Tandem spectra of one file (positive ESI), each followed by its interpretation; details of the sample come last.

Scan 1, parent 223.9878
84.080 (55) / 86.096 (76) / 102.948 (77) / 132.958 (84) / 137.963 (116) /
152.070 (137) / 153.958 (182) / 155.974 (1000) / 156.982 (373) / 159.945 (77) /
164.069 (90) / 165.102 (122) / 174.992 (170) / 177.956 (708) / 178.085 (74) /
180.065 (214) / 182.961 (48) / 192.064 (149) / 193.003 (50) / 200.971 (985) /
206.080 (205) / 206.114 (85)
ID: Likely inorganic or metal-containing ion. Confidence 0.80. It comes off at 2.5 min.

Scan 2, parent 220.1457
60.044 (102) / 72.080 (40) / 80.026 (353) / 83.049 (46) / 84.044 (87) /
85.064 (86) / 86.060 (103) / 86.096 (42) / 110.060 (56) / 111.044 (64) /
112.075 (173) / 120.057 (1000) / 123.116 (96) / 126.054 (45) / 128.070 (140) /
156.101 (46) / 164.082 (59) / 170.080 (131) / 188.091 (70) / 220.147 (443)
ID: Likely formula C11H22ClNO ([M+H]+, ion C11H23ClNO+). Confidence 0.83. It comes off at 2.6 min.
Assigned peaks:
- 220.147 precursor
- 164.082 C7H15ClNO+ loss of C4H8
- 123.116 C9H15+ loss of C2H8ClNO
- 120.057 C5H11ClN+
- 86.096 C5H12N+
- 86.060 C4H8NO+
- 85.064 C5H9O+
- 83.049 C5H7O+
- 80.026 C2H7ClN+
- 72.080 C4H10N+
- 60.044 C2H6NO+
Candidates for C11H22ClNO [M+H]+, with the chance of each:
- CC1(C)CC(O)CC(C)(C)N1CCCl (in silico), p=21%
- not listed, p=79%

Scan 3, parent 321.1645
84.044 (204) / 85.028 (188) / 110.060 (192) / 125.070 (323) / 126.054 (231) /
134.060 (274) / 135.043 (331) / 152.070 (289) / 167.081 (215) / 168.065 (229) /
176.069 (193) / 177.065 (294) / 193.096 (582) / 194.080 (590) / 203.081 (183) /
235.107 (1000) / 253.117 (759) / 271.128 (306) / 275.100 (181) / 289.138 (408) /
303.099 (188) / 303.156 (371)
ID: Likely formula C13H24N2O7 ([M+H]+, ion C13H25N2O7+). Confidence 0.89. It comes off at 2.2 min.
Assigned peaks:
- 303.156 C13H23N2O6+ loss of H2O
- 289.138 C12H21N2O6+ loss of CH4O
- 275.100 C11H17NO7+•
- 271.128 C12H19N2O5+ loss of CH6O2
- 253.117 C12H17N2O4+ loss of CH8O3
- 235.107 C12H15N2O3+ loss of CH10O4
- 203.081 C11H11N2O2+
- 194.080 C10H12NO3+
- 193.096 C10H13N2O2+
- 176.069 C10H10NO2+
- 168.065 C8H10NO3+
- 167.081 C8H11N2O2+
- 152.070 C8H10NO2+
- 135.043 C8H7O2+
- 134.060 C8H8NO+
- 126.054 C6H8NO2+
- 125.070 C6H9N2O+
- 110.060 C6H8NO+
- 85.028 C4H5O2+
- 84.044 C4H6NO+

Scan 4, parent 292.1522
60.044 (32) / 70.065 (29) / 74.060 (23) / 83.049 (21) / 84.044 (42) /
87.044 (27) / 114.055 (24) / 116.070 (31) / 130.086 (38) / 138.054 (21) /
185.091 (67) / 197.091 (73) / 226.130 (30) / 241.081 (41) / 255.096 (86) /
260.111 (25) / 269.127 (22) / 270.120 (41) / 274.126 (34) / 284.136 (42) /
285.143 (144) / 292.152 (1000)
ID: Tentative composition C16H22NO4+. A better scan would help confirm this. It comes off at 2.3 min.

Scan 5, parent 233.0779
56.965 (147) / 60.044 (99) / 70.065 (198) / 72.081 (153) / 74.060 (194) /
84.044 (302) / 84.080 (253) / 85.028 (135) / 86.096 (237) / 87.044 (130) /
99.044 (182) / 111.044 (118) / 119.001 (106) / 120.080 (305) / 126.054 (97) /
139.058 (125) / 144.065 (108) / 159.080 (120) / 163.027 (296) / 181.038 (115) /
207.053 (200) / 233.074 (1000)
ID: Fragments with one fitting formula: 144.065 C6H10NO3+, 87.044 C4H7O2+, 86.096 C5H12N+, 85.028 C4H5O2+, 84.080 C5H10N+, 84.044 C4H6NO+, 74.060 C3H8NO+, 72.081 C4H10N+, 70.065 C4H8N+, 60.044 C2H6NO+. Candidate ion formulas, none certain: C8H13N2O6+ (score 0.33, explains 81%). It comes off at 2.6 min.

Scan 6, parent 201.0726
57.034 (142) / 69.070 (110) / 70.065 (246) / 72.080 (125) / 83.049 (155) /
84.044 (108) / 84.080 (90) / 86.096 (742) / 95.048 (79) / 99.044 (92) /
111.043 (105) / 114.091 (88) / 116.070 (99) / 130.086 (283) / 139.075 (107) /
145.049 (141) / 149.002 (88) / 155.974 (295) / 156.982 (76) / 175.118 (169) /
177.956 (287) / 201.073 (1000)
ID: Fragments with one fitting formula: 84.044 C4H6NO+, 70.065 C4H8N+, 69.070 C5H9+, 57.034 C3H5O+. It comes off at 2.3 min.

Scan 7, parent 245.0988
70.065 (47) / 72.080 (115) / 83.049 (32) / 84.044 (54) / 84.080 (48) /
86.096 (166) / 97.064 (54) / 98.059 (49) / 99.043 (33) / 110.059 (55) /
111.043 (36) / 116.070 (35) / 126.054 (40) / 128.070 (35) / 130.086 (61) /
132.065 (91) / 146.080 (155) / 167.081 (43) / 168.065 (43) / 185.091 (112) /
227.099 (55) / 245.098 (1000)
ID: Fragments with one fitting formula: 116.070 C5H10NO2+, 86.096 C5H12N+, 84.080 C5H10N+, 84.044 C4H6NO+, 72.080 C4H10N+, 70.065 C4H8N+. It comes off at 2.2 min.

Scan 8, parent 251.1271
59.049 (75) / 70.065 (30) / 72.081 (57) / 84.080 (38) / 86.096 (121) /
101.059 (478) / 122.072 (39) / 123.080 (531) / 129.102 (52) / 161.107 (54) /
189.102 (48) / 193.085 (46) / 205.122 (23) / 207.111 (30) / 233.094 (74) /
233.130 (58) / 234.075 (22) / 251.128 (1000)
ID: Fragments with one fitting formula: 161.107 C10H13N2+, 86.096 C5H12N+, 84.080 C5H10N+, 72.081 C4H10N+, 70.065 C4H8N+, 59.049 C3H7O+. It comes off at 2.5 min.

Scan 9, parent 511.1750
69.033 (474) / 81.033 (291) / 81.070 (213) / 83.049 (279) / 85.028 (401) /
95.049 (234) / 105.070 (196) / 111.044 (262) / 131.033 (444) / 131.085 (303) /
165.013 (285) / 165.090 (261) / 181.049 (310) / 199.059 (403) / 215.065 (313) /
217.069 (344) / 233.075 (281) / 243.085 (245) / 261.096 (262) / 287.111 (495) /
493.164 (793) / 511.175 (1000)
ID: Precursor loses H2O to 493.164. Candidate ion formulas, none certain: C19H31N2O14+ (score 0.58, explains 100%). If C19H31N2O14+: fragment formulas: 493.164 C19H29N2O13+, 287.111 C13H19O7+, 261.096 C11H17O7+, 243.085 C11H15O6+, 233.075 C8H13N2O6+, 217.069 C9H13O6+, 215.065 C8H11N2O5+, 199.059 C9H11O5+, 181.049 C9H9O4+, 165.090 C10H13O2+, 165.013 C3H5N2O6+, 131.085 C10H11+, 131.033 C5H7O4+, 111.044 C6H7O2+, 105.070 C8H9+, 95.049 C6H7O+, 85.028 C4H5O2+, 83.049 C5H7O+, 81.070 C6H9+, 81.033 C5H5O+, 69.033 C4H5O+. It comes off at 2.7 min.

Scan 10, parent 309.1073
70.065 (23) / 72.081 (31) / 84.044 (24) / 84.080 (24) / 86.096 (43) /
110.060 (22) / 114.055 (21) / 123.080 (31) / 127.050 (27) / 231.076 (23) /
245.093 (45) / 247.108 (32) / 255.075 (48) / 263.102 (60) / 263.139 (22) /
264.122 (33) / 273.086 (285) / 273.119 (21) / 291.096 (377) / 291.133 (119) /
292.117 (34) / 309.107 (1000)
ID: Likely formula C14H16N2O6 ([M+H]+, ion C14H17N2O6+). Confidence 0.84. It comes off at 2.6 min.
Assigned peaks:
- 309.107 precursor
- 291.096 C14H15N2O5+ loss of H2O
- 273.086 C14H13N2O4+ loss of 2 H2O
- 263.102 C13H15N2O4+ loss of CH2O2
- 255.075 C14H11N2O3+ loss of 3 H2O
- 247.108 C13H15N2O3+ loss of CH2O3
- 245.093 C13H13N2O3+ loss of CH2O2 + H2O
- 231.076 C12H11N2O3+ loss of C2H6O3
- 127.050 C5H7N2O2+
- 123.080 C8H11O+
- 114.055 C5H8NO2+
- 110.060 C6H8NO+
- 86.096 C5H12N+
- 84.080 C5H10N+
- 84.044 C4H6NO+
- 72.081 C4H10N+
- 70.065 C4H8N+

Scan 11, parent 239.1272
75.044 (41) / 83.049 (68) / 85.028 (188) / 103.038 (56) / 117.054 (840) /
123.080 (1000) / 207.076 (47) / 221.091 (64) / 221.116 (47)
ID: Likely formula C13H18O4 ([M+H]+, ion C13H19O4+). Confidence 0.84. It comes off at 2.6 min.
Assigned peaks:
- 221.116 C13H17O3+ loss of H2O
- 123.080 C8H11O+
- 117.054 C5H9O3+
- 103.038 C4H7O3+
- 85.028 C4H5O2+
- 83.049 C5H7O+
- 75.044 C3H7O2+

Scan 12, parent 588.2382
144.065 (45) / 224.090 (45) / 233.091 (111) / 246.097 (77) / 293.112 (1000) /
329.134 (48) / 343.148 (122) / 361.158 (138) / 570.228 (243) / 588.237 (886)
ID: Precursor loses H2O to 570.228. Candidate ion formulas, none certain: C25H38N3O13+ (score 0.21, explains 100%). It comes off at 2.6 min.

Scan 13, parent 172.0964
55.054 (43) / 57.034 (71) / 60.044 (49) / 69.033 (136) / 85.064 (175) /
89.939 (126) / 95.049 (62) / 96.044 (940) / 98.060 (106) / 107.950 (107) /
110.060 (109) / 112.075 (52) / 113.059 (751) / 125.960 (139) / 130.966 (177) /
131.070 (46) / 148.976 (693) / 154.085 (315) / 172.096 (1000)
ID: Tentative composition C8H14NO3+. Confidence 0.62. It comes off at 2.3 min.
Assigned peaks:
- 172.096 precursor
- 154.085 C8H12NO2+ loss of H2O
- 131.070 C6H11O3+ loss of C2H3N
- 113.059 C6H9O2+ loss of C2H5NO
- 112.075 C6H10NO+ loss of C2H4O2
- 110.060 C6H8NO+ loss of C2H6O2
- 98.060 C5H8NO+ loss of C3H6O2
- 96.044 C5H6NO+ loss of C3H8O2
- 95.049 C6H7O+ loss of C2H7NO2
- 85.064 C5H9O+ loss of C3H5NO2
- 69.033 C4H5O+
- 60.044 C2H6NO+
- 57.034 C3H5O+
- 55.054 C4H7+

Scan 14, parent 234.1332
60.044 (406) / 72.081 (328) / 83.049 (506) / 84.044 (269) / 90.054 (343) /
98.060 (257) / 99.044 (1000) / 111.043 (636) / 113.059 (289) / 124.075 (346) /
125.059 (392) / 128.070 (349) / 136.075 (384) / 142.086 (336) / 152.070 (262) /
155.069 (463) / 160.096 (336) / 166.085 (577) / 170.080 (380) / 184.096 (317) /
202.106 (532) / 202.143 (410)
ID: The ion is C10H20NO5+. A better scan would help confirm this. Confidence 0.96. It comes off at 2.4 min.
Assigned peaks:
- 202.106 C9H16NO4+ loss of CH4O
- 184.096 C9H14NO3+ loss of CH6O2
- 170.080 C8H12NO3+ loss of C2H8O2
- 166.085 C9H12NO2+ loss of CH8O3
- 160.096 C7H14NO3+ loss of C3H6O2
- 155.069 C8H11O3+ loss of C2H9NO2
- 152.070 C8H10NO2+ loss of C2H10O3
- 142.086 C7H12NO2+ loss of C3H8O3
- 136.075 C8H10NO+ loss of C2H10O4
- 128.070 C6H10NO2+
- 125.059 C7H9O2+
- 124.075 C7H10NO+
- 113.059 C6H9O2+
- 111.043 C6H7O2+
- 99.044 C5H7O2+
- 98.060 C5H8NO+
- 90.054 C3H8NO2+
- 84.044 C4H6NO+
- 83.049 C5H7O+
- 72.081 C4H10N+
- 60.044 C2H6NO+

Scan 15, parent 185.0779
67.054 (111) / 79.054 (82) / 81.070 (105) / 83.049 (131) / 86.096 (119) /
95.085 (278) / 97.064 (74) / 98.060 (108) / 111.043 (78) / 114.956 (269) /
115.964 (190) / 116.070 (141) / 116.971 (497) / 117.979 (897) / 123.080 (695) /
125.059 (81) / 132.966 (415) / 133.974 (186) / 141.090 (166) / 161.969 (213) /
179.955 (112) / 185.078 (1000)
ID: Fragments with one fitting formula: 116.070 C5H10NO2+. It comes off at 2.3 min.

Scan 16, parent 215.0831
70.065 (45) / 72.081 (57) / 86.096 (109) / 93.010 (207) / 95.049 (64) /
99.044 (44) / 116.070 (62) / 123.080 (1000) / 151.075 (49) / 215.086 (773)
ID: Fragments with one fitting formula: 116.070 C5H10NO2+, 86.096 C5H12N+, 72.081 C4H10N+. It comes off at 2.5 min.

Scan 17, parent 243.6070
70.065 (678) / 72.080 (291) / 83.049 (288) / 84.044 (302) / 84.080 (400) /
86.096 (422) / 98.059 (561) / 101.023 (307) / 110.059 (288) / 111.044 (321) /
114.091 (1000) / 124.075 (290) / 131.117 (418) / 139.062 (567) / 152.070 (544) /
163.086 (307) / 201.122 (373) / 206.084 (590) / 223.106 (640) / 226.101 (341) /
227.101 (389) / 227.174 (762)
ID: Unassigned. It comes off at 2.3 min.

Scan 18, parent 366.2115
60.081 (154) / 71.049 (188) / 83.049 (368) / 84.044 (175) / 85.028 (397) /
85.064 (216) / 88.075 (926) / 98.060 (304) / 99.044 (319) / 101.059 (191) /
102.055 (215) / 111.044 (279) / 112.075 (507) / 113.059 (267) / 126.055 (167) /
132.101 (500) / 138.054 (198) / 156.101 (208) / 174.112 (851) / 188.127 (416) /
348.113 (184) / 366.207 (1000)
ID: Candidate ion formulas, none certain: C16H32NO8+ (score 0.70, explains 96%). If C16H32NO8+: fragments: 188.127 C9H18NO3+, 174.112 C8H16NO3+, 156.101 C8H14NO2+, 113.059 C6H9O2+, 111.044 C6H7O2+, 101.059 C5H9O2+, 99.044 C5H7O2+, 85.064 C5H9O+, 85.028 C4H5O2+, 83.049 C5H7O+, 71.049 C4H7O+. It comes off at 2.3 min.

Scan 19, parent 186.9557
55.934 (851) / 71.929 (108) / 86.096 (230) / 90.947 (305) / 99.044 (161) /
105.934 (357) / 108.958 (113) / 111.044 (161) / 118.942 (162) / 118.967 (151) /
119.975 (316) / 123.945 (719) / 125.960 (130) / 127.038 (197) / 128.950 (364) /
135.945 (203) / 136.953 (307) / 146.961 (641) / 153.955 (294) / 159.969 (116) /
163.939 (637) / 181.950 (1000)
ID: Likely inorganic or metal-containing ion. Confidence 0.80. It comes off at 2.6 min.

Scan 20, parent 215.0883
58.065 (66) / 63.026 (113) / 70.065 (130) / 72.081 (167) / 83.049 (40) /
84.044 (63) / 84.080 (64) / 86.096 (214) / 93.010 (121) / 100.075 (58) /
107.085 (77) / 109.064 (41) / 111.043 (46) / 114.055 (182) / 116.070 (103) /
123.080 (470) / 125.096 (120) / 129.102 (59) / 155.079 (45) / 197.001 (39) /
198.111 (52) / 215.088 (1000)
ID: Fragments with one fitting formula: 84.080 C5H10N+, 84.044 C4H6NO+, 72.081 C4H10N+, 70.065 C4H8N+. It comes off at 2.6 min.

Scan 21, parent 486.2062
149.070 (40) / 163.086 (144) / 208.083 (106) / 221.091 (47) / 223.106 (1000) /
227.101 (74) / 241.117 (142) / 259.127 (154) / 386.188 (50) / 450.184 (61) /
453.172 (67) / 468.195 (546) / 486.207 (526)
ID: Tentative composition C21H32N3O10+. Confidence 0.59. It comes off at 2.2 min.
Assigned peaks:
- 486.207 precursor
- 468.195 C21H30N3O9+ loss of H2O
- 450.184 C21H28N3O8+ loss of 2 H2O
- 259.127 C11H19N2O5+
- 241.117 C11H17N2O4+
- 227.101 C10H15N2O4+
- 223.106 C11H15N2O3+
- 221.091 C11H13N2O3+
- 208.083 C10H12N2O3+•
- 163.086 C9H11N2O+
- 149.070 C8H9N2O+

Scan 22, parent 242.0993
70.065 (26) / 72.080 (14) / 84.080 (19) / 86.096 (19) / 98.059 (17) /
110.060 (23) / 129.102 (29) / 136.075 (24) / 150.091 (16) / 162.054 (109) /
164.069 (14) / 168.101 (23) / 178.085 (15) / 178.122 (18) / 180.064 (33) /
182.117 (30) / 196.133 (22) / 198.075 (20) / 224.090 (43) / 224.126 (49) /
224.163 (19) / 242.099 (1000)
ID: Tentative composition C9H17NNaO5+. It comes off at 2.4 min.

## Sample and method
Source given for the study: environmental samples
Preparation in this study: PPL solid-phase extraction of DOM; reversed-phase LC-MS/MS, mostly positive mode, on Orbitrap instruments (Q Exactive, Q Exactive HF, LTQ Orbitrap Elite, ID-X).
Extract: PPL solid-phase extraction
Material: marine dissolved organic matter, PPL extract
Method: laboratory 16
Title: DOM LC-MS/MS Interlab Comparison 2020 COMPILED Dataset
